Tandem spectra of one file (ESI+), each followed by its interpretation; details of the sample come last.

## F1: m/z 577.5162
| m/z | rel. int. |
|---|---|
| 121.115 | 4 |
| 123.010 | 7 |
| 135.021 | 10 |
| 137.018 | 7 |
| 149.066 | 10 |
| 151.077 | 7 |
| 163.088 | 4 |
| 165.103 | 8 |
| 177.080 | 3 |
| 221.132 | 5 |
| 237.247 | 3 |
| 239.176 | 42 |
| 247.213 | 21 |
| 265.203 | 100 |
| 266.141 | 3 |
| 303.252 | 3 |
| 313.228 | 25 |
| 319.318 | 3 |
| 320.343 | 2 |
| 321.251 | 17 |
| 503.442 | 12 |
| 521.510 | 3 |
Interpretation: Ion formula probably C37H69O4+. This scan alone may not settle the call. Much of the strong signal is not assigned to this ion. Elutes at 28.2 min.

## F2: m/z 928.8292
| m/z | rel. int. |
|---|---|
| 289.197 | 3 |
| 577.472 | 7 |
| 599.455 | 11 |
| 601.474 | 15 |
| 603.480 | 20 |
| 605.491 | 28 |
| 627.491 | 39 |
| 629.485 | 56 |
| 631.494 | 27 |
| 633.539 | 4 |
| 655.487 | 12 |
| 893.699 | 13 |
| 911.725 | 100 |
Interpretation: Ion formula probably C59H110NO6+. Much of the strong signal is not assigned to this ion. Elutes at 28.2 min.

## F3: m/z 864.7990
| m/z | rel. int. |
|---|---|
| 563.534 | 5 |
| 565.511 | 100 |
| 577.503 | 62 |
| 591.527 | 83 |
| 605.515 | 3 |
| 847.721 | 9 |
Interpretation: Ion formula probably C54H106NO6+. This scan alone may not settle the call. Elutes at 28.2 min.

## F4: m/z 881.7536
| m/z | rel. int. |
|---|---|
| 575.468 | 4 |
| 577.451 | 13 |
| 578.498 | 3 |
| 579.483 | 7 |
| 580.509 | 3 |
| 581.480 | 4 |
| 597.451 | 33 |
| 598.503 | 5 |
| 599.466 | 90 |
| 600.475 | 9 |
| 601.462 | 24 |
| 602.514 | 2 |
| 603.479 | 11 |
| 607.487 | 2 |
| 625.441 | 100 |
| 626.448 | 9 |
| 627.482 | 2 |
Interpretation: The ion is C55H102NaO6+. This scan alone may not settle the call. Elutes at 28.2 min.

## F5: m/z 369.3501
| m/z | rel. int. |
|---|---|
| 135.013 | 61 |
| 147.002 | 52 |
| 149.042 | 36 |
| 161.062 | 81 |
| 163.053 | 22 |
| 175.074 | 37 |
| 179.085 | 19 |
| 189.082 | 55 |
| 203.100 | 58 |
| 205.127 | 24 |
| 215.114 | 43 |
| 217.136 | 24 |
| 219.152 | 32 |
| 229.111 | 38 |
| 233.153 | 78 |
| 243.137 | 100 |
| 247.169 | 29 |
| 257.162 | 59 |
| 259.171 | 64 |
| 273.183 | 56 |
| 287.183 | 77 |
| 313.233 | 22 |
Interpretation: The ion is C27H45+. This scan alone may not settle the call. Much of the strong signal is not assigned to this ion. Elutes at 28.2 min.

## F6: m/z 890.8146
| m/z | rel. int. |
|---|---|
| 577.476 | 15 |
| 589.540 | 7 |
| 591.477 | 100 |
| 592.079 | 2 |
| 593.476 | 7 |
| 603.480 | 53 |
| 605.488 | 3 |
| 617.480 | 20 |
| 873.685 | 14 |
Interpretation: Ion formula probably C56H108NO6+. This scan alone may not settle the call. Much of the strong signal is not assigned to this ion. Elutes at 28.2 min.

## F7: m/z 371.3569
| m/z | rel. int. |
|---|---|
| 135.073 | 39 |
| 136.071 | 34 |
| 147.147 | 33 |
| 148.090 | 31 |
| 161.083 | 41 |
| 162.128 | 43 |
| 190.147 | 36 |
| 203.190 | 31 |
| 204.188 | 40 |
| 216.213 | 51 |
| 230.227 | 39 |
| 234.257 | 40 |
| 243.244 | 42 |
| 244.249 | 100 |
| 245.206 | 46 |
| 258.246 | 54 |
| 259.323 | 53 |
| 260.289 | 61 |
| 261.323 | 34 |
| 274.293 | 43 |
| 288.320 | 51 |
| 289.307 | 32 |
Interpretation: Ion formula probably C27H45+. The selected precursor is its M+2 isotope peak. Elutes at 28.3 min.

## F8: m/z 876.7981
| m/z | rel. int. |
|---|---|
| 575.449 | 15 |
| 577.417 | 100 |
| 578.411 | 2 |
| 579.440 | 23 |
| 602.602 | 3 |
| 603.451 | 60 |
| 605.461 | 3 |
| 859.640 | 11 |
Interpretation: Ion formula probably C55H106NO6+. This scan alone may not settle the call. Much of the strong signal is not assigned to this ion. Elutes at 28.3 min.

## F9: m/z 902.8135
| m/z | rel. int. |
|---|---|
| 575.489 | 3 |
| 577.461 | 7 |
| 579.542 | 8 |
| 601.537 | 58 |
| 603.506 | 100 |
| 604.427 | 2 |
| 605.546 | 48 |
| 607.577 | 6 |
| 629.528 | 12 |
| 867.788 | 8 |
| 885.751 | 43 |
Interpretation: The ion is C57H108NO6+. This scan alone may not settle the call. Much of the strong signal is not assigned to this ion. Elutes at 28.3 min.

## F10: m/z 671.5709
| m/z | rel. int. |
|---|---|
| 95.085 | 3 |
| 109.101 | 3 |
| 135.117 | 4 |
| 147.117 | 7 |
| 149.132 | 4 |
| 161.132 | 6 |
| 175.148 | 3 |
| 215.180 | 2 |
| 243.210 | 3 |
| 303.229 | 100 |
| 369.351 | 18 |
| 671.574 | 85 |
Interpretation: A weak lead: CE 18:2, C45H76O2, [M+Na]+. (p = 0.58). Elutes at 28.3 min.

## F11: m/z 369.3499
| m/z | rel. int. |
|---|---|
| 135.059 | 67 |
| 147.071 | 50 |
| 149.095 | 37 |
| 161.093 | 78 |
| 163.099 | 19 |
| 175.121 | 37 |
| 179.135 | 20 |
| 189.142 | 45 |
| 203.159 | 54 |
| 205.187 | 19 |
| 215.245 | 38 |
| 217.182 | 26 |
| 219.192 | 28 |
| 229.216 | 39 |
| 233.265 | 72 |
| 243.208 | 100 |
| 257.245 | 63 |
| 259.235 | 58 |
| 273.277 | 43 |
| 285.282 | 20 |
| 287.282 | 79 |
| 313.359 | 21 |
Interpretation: Ion formula probably C27H45+. This scan alone may not settle the call. Much of the strong signal is not assigned to this ion. Elutes at 28.4 min.

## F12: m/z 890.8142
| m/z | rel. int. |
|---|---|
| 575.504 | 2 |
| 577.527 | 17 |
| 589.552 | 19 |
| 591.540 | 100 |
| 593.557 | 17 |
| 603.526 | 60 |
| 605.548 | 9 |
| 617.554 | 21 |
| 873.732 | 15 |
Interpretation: The ion is C56H108NO6+. This scan alone may not settle the call. Elutes at 28.4 min.

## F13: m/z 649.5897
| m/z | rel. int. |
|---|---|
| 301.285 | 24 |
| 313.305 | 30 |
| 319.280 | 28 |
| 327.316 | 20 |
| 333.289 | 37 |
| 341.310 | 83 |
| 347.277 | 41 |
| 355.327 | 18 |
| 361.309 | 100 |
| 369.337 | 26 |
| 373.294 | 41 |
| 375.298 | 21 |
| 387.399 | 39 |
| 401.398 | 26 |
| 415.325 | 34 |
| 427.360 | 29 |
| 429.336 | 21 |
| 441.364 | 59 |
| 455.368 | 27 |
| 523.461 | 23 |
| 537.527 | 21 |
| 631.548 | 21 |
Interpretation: Ion formula probably C45H77O2+. This scan alone may not settle the call. Much of the strong signal is not assigned to this ion. Elutes at 28.4 min.

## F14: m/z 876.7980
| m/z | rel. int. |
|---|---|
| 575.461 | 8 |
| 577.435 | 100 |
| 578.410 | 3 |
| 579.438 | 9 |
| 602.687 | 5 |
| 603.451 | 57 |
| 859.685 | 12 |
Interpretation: Ion formula probably C55H106NO6+. Much of the strong signal is not assigned to this ion. Elutes at 28.5 min.

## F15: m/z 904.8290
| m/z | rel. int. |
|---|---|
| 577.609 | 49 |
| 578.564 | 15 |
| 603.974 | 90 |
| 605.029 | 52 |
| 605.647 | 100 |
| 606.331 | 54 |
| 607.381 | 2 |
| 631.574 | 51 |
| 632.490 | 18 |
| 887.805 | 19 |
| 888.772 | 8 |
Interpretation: Neutral losses: NH3 to 887.805. Ion formula probably C57H110NO6+. Elutes at 28.5 min.

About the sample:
Source: Homo sapiens
Mass spectrometer: LTQ Velos ETD
Method: LC-MS/MS lipidomics positive mode
Clinical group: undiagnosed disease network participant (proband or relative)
Material: blood plasma
Title: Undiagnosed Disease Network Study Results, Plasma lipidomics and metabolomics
